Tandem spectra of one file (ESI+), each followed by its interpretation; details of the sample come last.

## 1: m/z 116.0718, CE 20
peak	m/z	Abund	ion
1	72.0809	1.00	C4H10N+ loss of CO2
2	70.0653	0.46	C4H8N+ loss of CH2O2
Result: Ion C5H10NO2+, likely [M+H]+ of C5H9NO2; structure open. This scan alone may not settle the call. Retention time: 1992 s.
Candidates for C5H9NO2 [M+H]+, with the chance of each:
- Proline, O=C(O)C1CCCN1, p=0.26
- 3,5-dimethyl-1,3-oxazolidin-2-one, CC1CN(C)C(=O)O1, p=0.05
- something else, p=0.69

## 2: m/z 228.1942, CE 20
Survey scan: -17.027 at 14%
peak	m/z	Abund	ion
1	95.0862	1.00	C7H11+ loss of C6H15NO2
2	81.0698	0.69	C6H9+ loss of C7H17NO2
3	109.1013	0.51	C8H13+ loss of C5H13NO2
Result: The ion is C13H26NO2+. Retention time: 1962 s.

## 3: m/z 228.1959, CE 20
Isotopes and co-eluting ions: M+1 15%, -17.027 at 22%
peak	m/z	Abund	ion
1	95.0854	1.00	C7H11+ loss of C6H15NO2
2	109.1014	0.54	C8H13+ loss of C5H13NO2
3	67.0544	0.50	C5H7+ loss of C8H19NO2
Result: The ion is C13H26NO2+. Retention time: 1981 s.

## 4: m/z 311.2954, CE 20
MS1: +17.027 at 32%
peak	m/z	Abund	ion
1	91.0550	1.00	C7H7+
2	95.0861	0.28	C7H11+
Result: Ion formula probably C20H39O2+. Retention time: 2020 s.
Candidates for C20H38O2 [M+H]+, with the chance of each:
- oleyl acetate, CCCCCCCCC=CCCCCCCCCOC(C)=O, p=0.07
- 2-[(9Z,12Z)-octadeca-9,12-dienoxy]ethanol, CCCCCC=CCC=CCCCCCCCCOCCO, p=0.04
- 16,16-diethoxyhexadec-7-yne, CCCCCCC#CCCCCCCCC(OCC)OCC, p=0.04
- something else, p=0.85

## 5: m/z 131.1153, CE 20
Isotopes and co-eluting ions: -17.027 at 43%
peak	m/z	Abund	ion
1	86.0968	1.00	C5H12N+ loss of CH3NO
2	89.0708	0.19	C3H9N2O+ loss of C3H6
3	84.0807	0.19	C5H10N+ loss of CH5NO
Result: Ion C6H15N2O+, likely [M+H]+ of C6H14N2O; structure open. Class: Carboxylic acids and derivatives. Retention time: 2021 s.
Candidates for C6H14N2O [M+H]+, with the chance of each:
- 2-(ethylamino)butanamide, CCNC(CC)C(N)=O, p=0.05
- 2-[ethyl(methyl)amino]propanamide, CCN(C)C(C)C(N)=O, p=0.05
- isoleucinamide, CCC(C)C(N)C(N)=O, p=0.05
- CC(C)CC(N)C(N)=O, p=0.05
- something else, p=0.80

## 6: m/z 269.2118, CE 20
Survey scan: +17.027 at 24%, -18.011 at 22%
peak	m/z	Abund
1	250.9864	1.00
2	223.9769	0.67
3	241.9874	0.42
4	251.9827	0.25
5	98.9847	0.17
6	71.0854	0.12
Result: Likely inorganic or metal-containing ion. Retention time: 1965 s.

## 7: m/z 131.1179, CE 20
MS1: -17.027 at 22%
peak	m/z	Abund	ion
1	86.0964	1.00	C5H12N+ loss of CH3NO
2	84.0812	0.25	C5H10N+ loss of CH5NO
3	69.0698	0.24	C5H9+ loss of CH6N2O
Result: Ion formula probably C6H15N2O+. Retention time: 2009 s.
Candidates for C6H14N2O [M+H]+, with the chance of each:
- isoleucinamide, CCC(C)C(N)C(N)=O, p=0.07
- CC(C)CC(N)C(N)=O, p=0.05
- something else, p=0.88

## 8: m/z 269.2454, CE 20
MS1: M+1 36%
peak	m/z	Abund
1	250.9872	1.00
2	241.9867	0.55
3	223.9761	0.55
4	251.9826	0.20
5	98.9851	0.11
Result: Likely inorganic or metal-containing ion. Retention time: 1974 s.

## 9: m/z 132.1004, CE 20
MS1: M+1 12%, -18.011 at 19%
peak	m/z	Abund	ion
1	86.0965	1.00	C5H12N+ loss of CH2O2
2	89.0715	0.20
Result: Ion C6H14NO2+, likely [M+H]+ of C6H13NO2; structure open. Class: Carboxylic acids and derivatives. Retention time: 1994 s.
Candidates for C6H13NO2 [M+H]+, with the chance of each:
- Leucine, CC(C)CC(N)C(=O)O, p=0.13
- Isoleucine, CCC(C)C(N)C(=O)O, p=0.07
- something else, p=0.80

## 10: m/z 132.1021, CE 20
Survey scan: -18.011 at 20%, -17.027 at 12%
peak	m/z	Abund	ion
1	86.0964	1.00	C5H12N+ loss of CH2O2
2	72.0450	0.17	C3H6NO+ loss of C3H8O
Result: Ion C6H14NO2+, likely [M+H]+ of C6H13NO2; structure open. Class: Carboxylic acids and derivatives. This scan alone may not settle the call. Retention time: 1997 s.
Candidates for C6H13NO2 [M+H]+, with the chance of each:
- Leucine, CC(C)CC(N)C(=O)O, p=0.12
- Isoleucine, CCC(C)C(N)C(=O)O, p=0.06
- something else, p=0.82

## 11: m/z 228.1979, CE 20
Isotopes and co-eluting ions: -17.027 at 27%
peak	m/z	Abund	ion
1	95.0856	1.00	C7H11+ loss of C6H15NO2
2	109.1019	0.85	C8H13+ loss of C5H13NO2
3	81.0694	0.65	C6H9+ loss of C7H17NO2
4	67.0546	0.61	C5H7+ loss of C8H19NO2
Result: The ion is C13H26NO2+. This scan alone may not settle the call. Retention time: 2039 s.

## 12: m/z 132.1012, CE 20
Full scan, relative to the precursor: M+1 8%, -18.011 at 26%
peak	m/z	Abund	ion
1	86.0961	1.00	C5H12N+ loss of CH2O2
2	89.0707	0.40
Result: Ion C6H14NO2+, likely [M+H]+ of C6H13NO2; structure open. Class: Carboxylic acids and derivatives. Retention time: 1960 s.
Candidates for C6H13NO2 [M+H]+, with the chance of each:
- Leucine, CC(C)CC(N)C(=O)O, p=0.13
- Isoleucine, CCC(C)C(N)C(=O)O, p=0.07
- something else, p=0.80

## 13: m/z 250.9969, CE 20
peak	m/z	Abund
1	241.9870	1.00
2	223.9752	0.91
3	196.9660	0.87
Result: Likely inorganic or metal-containing ion. This scan alone may not settle the call. Retention time: 1952 s.

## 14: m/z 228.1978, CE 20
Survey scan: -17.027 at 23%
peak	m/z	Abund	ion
1	95.0865	1.00	C7H11+ loss of C6H15NO2
2	109.1016	0.88	C8H13+ loss of C5H13NO2
3	83.0849	0.77	C6H11+ loss of C7H15NO2
4	67.0550	0.63	C5H7+ loss of C8H19NO2
Result: The ion is C13H26NO2+. This scan alone may not settle the call. Retention time: 1957 s.

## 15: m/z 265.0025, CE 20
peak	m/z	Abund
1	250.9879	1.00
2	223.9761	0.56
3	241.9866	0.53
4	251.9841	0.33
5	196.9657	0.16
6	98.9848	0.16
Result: Likely inorganic or metal-containing ion. Retention time: 1954 s.

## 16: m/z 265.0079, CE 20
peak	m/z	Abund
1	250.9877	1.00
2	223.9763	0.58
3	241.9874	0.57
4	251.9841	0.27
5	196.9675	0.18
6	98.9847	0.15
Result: Likely inorganic or metal-containing ion. Retention time: 2035 s.

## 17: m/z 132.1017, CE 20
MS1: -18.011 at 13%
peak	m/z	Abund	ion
1	86.0970	1.00	C5H12N+ loss of CH2O2
2	89.0714	0.20
Result: Ion C6H14NO2+, likely [M+H]+ of C6H13NO2; structure open. Class: Carboxylic acids and derivatives. Retention time: 2039 s.
Candidates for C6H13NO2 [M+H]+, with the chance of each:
- Leucine, CC(C)CC(N)C(=O)O, p=0.13
- Isoleucine, CCC(C)C(N)C(=O)O, p=0.07
- something else, p=0.80

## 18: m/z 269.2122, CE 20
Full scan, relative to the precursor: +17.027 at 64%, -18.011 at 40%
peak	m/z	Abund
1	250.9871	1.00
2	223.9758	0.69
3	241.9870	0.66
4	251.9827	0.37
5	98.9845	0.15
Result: Likely inorganic or metal-containing ion. Retention time: 2024 s.

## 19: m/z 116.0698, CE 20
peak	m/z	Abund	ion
1	72.0808	1.00	C4H10N+ loss of CO2
2	70.0652	0.38	C4H8N+ loss of CH2O2
3	114.0658	0.14
Result: Ion C5H10NO2+, likely [M+H]+ of C5H9NO2; structure open. Retention time: 2001 s.
Candidates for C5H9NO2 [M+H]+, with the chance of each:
- Proline, O=C(O)C1CCCN1, p=0.33
- Allylglycine, C=CCC(N)C(=O)O, p=0.04
- something else, p=0.63

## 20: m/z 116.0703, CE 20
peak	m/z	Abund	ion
1	72.0811	1.00	C4H10N+ loss of CO2
2	70.0655	0.54	C4H8N+ loss of CH2O2
3	114.0668	0.18
Result: Ion C5H10NO2+, likely [M+H]+ of C5H9NO2; structure open. Retention time: 1953 s.
Candidates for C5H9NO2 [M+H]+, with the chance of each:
- Proline, O=C(O)C1CCCN1, p=0.15
- 3,5-dimethyl-1,3-oxazolidin-2-one, CC1CN(C)C(=O)O1, p=0.05
- something else, p=0.80

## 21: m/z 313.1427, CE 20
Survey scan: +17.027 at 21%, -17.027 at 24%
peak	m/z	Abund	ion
1	91.0544	1.00	C7H7+
2	297.2789	0.25
3	149.0242	0.19	C8H5O3+ loss of C11H16O
4	311.1992	0.19
5	279.2297	0.18
Result: Tentatively Benzyl butyl phthalate, CCCCOC(=O)c1ccccc1C(=O)OCc1ccccc1 or a related isomer (C19H20O4, [M+H]+). Class: Benzene and substituted derivatives. Retention time: 1983 s.
Candidates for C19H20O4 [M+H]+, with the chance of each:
- Benzyl butyl phthalate, CCCCOC(=O)c1ccccc1C(=O)OCc1ccccc1, p=0.68
- 4-O-benzyl 1-O-butyl benzene-1,4-dicarboxylate, CCCCOC(=O)c1ccc(C(=O)OCc2ccccc2)cc1, p=0.05
- something else, p=0.27

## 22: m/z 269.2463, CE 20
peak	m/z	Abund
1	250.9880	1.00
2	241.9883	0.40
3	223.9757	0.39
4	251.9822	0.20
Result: Likely inorganic or metal-containing ion. Retention time: 1995 s.

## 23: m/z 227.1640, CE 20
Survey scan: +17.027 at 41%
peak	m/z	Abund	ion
1	95.0860	1.00	C7H11+ loss of C6H12O3
2	67.0542	0.66	C5H7+ loss of C8H16O3
3	109.1013	0.53	C8H13+ loss of C5H10O3
4	83.0852	0.45	C6H11+ loss of C7H12O3
Result: Ion C13H23O3+, likely [M+H]+ of C13H22O3; structure open. Retention time: 2018 s.
Candidates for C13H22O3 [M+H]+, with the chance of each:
- Fresh decan-2-one, CC1CCC(C(C)C)C2(C1)OC(=O)C(C)O2, p=0.23
- CC12CCC(O)C(C)(C)C13CCC(C2)OO3, p=0.05
- something else, p=0.72

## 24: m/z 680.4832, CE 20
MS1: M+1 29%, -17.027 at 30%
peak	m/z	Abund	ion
1	663.4556	1.00	C42H64O4P+ loss of NH3
2	664.4607	0.50
3	607.3882	0.19	C38H56O4P+ loss of C4H11N
4	665.4628	0.09
5	608.3908	0.08
Result: [M+NH4]+ of C42H63O4P; best candidate, uncertain: Tris(2,4-di-tert-butylphenyl)phosphate, CC(C)(C)c1ccc(OP(=O)(Oc2ccc(C(C)(C)C)cc2C(C)(C)C)Oc2ccc(C(C)(C)C)cc2C(C)(C)C)c(C(C)(C)C)c1. Retention time: 2037 s.
Candidates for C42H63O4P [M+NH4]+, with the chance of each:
- Tris(2,4-di-tert-butylphenyl)phosphate, CC(C)(C)c1ccc(OP(=O)(Oc2ccc(C(C)(C)C)cc2C(C)(C)C)Oc2ccc(C(C)(C)C)cc2C(C)(C)C)c(C(C)(C)C)c1, p=0.51
- something else, p=0.49

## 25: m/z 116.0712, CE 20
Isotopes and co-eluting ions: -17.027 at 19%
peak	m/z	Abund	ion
1	72.0811	1.00	C4H10N+ loss of CO2
2	70.0650	0.45	C4H8N+ loss of CH2O2
3	114.0663	0.24
Result: Ion C5H10NO2+, likely [M+H]+ of C5H9NO2; structure open. Retention time: 2038 s.
Candidates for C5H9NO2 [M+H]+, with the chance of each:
- cyclopropyl(methyl)carbamic acid, CN(C(=O)O)C1CC1, p=0.05
- 4,4-dimethyl-1,3-oxazolidin-2-one, CC1(C)COC(=O)N1, p=0.05
- butylidenecarbamic acid, CCCC=NC(=O)O, p=0.03
- something else, p=0.87

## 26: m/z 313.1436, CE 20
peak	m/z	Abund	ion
1	91.0545	1.00	C7H7+
2	297.2807	0.23
3	149.0243	0.20	C8H5O3+ loss of C11H16O
Result: [M+H]+ of C19H20O4; probably Benzyl butyl phthalate, CCCCOC(=O)c1ccccc1C(=O)OCc1ccccc1 or a near isomer. Class: Benzene and substituted derivatives. This scan alone may not settle the call. Retention time: 2040 s.
Candidates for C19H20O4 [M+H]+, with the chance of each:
- Benzyl butyl phthalate, CCCCOC(=O)c1ccccc1C(=O)OCc1ccccc1, p=0.83
- something else, p=0.17

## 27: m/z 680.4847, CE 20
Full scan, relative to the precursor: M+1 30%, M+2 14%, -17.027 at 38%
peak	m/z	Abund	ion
1	663.4556	1.00	C42H64O4P+ loss of NH3
2	664.4591	0.40
3	607.3982	0.14	C38H56O4P+ loss of C4H11N
4	665.4590	0.13
5	608.3974	0.07
Result: [M+NH4]+ of C42H63O4P; best candidate, uncertain: Tris(2,4-di-tert-butylphenyl)phosphate, CC(C)(C)c1ccc(OP(=O)(Oc2ccc(C(C)(C)C)cc2C(C)(C)C)Oc2ccc(C(C)(C)C)cc2C(C)(C)C)c(C(C)(C)C)c1. Retention time: 1980 s.
Candidates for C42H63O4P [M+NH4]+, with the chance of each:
- Tris(2,4-di-tert-butylphenyl)phosphate, CC(C)(C)c1ccc(OP(=O)(Oc2ccc(C(C)(C)C)cc2C(C)(C)C)Oc2ccc(C(C)(C)C)cc2C(C)(C)C)c(C(C)(C)C)c1, p=0.51
- something else, p=0.49

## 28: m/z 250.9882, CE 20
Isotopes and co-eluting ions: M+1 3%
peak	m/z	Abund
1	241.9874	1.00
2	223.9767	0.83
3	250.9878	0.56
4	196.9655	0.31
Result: Likely inorganic or metal-containing ion. Retention time: 1979 s.

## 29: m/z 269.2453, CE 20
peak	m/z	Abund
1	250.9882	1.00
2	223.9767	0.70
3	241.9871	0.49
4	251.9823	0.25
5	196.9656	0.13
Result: Likely inorganic or metal-containing ion. Retention time: 2028 s.

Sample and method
Sample origin: Homo sapiens
Acquired on: Bruker Impact II QqTOF
Study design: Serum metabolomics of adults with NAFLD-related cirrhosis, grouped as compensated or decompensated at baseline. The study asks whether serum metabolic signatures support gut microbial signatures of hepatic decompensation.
Material: serum
Clinical group: compensated NAFLD-related cirrhosis
Method: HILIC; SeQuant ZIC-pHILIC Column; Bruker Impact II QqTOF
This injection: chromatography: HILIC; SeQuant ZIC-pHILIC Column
Study: Cirrhosis-related metabolomics study
